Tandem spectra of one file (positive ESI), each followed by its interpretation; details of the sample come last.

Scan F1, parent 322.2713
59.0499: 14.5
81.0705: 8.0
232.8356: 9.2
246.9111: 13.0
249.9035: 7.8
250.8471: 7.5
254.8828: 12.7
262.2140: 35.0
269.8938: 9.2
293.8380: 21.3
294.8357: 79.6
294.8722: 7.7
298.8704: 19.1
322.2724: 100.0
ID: The ion is C18H37NNaO2+. Another ion of the same compound would help confirm this. Retention 12.1 min.

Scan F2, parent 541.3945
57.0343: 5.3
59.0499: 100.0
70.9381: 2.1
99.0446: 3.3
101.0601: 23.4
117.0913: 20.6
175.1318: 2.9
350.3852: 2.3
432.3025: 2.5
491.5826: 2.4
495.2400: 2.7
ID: [M+H]+ of C27H56O10, probably PPG (9), CC(O)COC(C)COC(C)COC(C)COC(C)COC(C)COC(C)COC(C)COC(C)CO. Class: Organooxygen compounds. Confidence 0.71. Retention 12.1 min.
Possible structures for C27H56O10 [M+H]+ (probability): 71% PPG (9), CC(O)COC(C)COC(C)COC(C)COC(C)COC(C)COC(C)COC(C)COC(C)CO; 29% none of these
Peak assignments: m/z 57.0343 C3H5O+; m/z 59.0499 C3H7O+; m/z 101.0601 C5H9O2+; m/z 117.0913 C6H13O2+

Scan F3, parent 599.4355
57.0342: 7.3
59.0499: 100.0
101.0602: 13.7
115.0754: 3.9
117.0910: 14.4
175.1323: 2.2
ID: Tentatively CC(O)COC(C)COC(C)COC(C)COC(C)COCC(C)OCC(C)OCC(C)OCC(C)OCC(C)O or a related isomer (C30H62O11, [M+H]+). Class: Organooxygen compounds. Confidence 0.52. Retention 12.1 min.
Possible structures for C30H62O11 [M+H]+ (probability): 30% PPG (10), CC(O)COC(C)COC(C)COC(C)COC(C)COC(C)COC(C)COC(C)COC(C)COC(C)CO; 13% CC(O)COC(C)COC(C)COC(C)COC(C)COCC(C)OCC(C)OCC(C)OCC(C)OCC(C)O; 57% none of these
Peak assignments: m/z 57.0342 C3H5O+; m/z 59.0499 C3H7O+; m/z 101.0602 C5H9O2+; m/z 117.0910 C6H13O2+

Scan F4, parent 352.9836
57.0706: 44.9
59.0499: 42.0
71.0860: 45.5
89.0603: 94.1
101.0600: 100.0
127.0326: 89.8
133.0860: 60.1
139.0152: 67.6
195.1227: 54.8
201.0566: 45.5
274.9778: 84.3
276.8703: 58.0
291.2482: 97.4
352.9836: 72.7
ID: By mass alone: 133.0860 C6H13O3+, 101.0600 C5H9O2+, 89.0603 C4H9O2+, 71.0860 C5H11+, 59.0499 C3H7O+, 57.0706 C4H9+. Commonly read as 133.0860 (polyethylene glycol unit), 89.0603 (polyethylene glycol unit), though other structures fit. No formula scored well. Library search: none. Retention 12.1 min.

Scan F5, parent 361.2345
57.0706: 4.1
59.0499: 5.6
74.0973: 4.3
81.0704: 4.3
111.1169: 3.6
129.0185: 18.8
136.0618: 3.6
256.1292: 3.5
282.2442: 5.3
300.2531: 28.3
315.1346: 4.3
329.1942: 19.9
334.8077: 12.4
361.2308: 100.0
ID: By mass alone: 136.0618 C5H6N5+, 129.0185 C5H5O4+, 111.1169 C8H15+, 81.0704 C6H9+, 59.0499 C3H7O+, 57.0706 C4H9+. No formula scored well. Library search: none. Retention 12.1 min.

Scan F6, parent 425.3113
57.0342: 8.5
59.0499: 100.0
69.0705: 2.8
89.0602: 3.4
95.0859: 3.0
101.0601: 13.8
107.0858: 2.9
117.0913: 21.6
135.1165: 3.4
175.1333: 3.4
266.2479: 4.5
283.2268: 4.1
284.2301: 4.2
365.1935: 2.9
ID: [M+H]+ of C21H44O8, probably PPG (7), CC(O)COC(C)COC(C)COC(C)COC(C)COC(C)COC(C)CO. Class: Organooxygen compounds. Confidence 0.71. Retention 12.1 min.
Possible structures for C21H44O8 [M+H]+ (probability): 71% PPG (7), CC(O)COC(C)COC(C)COC(C)COC(C)COC(C)COC(C)CO; 29% none of these
Peak assignments: m/z 57.0342 C3H5O+; m/z 59.0499 C3H7O+; m/z 101.0601 C5H9O2+; m/z 117.0913 C6H13O2+

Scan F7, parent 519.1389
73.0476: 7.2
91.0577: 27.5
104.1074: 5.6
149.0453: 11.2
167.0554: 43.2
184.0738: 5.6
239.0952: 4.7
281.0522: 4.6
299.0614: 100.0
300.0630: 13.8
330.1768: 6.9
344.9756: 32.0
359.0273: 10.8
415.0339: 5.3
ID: Reads as siloxane background ion. Confidence 0.95. Retention 12.1 min.

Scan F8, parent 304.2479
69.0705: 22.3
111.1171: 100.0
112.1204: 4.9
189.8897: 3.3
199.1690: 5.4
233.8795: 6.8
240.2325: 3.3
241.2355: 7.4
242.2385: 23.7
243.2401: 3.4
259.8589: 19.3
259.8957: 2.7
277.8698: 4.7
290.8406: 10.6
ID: [M+NH4]+ of C16H30O4; best candidate, uncertain: 2,2,4-Trimethyl-1,3-pentadienol diisobutyrate, CC(C)C(=O)OCC(C)(C)C(OC(=O)C(C)C)C(C)C. Confidence 0.69. Retention 12.1 min.
Possible structures for C16H30O4 [M+NH4]+ (probability): 69% 2,2,4-Trimethyl-1,3-pentadienol diisobutyrate, CC(C)C(=O)OCC(C)(C)C(OC(=O)C(C)C)C(C)C; 5% (3-butanoyloxy-2,2,4-trimethylpentyl) butanoate, CCCC(=O)OCC(C)(C)C(OC(=O)CCC)C(C)C; 26% none of these
Peak assignments: m/z 69.0705 C5H9+; m/z 111.1171 C8H15+ (C8H19NO4 lost); m/z 199.1690 C12H23O2+ (C4H11NO2 lost)

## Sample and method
Source: Bathymodiolus azoricus
Acquired on: Q Exactive
Study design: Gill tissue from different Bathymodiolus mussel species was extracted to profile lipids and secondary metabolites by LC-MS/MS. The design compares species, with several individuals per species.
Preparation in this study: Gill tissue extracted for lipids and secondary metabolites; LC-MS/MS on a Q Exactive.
Material: gill tissue
Dataset: Bathymodiolus comp
